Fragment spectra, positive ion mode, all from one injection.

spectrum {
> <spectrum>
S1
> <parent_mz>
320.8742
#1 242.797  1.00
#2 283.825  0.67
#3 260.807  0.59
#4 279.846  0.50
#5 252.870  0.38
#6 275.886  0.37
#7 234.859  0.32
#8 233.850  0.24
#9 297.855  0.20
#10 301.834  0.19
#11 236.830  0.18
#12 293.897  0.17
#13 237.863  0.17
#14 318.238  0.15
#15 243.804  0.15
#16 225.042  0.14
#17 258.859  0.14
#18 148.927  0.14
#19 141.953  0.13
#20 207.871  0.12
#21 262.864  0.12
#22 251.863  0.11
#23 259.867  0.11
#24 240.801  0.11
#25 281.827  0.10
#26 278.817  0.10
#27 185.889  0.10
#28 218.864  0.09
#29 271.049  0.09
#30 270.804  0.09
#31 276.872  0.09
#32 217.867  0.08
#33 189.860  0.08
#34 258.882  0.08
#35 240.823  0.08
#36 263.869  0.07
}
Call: Likely inorganic or metal-containing ion. Confidence 0.80. Eluted at 14.7 min.

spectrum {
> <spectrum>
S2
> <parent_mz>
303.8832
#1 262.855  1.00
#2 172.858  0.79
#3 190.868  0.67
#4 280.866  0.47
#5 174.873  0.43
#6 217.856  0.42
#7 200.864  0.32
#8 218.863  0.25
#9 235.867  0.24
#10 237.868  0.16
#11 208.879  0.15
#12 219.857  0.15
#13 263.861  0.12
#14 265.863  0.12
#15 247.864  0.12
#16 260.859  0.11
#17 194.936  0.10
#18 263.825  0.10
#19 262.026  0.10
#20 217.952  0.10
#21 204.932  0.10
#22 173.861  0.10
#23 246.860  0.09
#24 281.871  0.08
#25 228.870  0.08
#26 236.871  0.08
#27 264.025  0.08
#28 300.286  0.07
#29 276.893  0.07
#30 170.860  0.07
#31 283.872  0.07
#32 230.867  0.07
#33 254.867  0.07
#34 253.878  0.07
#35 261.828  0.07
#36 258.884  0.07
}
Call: Likely inorganic or metal-containing ion. Confidence 0.80. Eluted at 14.4 min.

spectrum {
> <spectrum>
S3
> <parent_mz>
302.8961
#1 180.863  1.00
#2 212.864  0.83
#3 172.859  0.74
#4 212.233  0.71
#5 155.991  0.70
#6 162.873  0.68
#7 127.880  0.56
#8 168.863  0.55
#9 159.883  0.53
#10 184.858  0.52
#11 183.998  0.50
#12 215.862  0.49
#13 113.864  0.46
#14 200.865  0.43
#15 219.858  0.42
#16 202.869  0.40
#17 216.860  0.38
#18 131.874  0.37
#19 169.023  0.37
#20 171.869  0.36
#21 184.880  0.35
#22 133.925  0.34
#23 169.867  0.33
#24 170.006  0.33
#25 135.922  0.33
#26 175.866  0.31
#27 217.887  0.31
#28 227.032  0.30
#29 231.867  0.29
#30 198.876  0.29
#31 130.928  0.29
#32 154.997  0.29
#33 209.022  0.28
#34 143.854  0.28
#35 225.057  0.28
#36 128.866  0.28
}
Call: Likely inorganic or metal-containing ion. A better scan would help confirm this. Confidence 0.74. Eluted at 14.3 min.

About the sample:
Source: Aspergillus niger
MS platform: impact II
Study design: Aspergillus niger ATCC 1015 was grown in three different media (YPD, AF6 and EG:JM) to compare its metabolite profiles.
This injection: medium: YPD; strain: ATCC 1015
Project: Aspergillus niger ATCC 1015 in different media
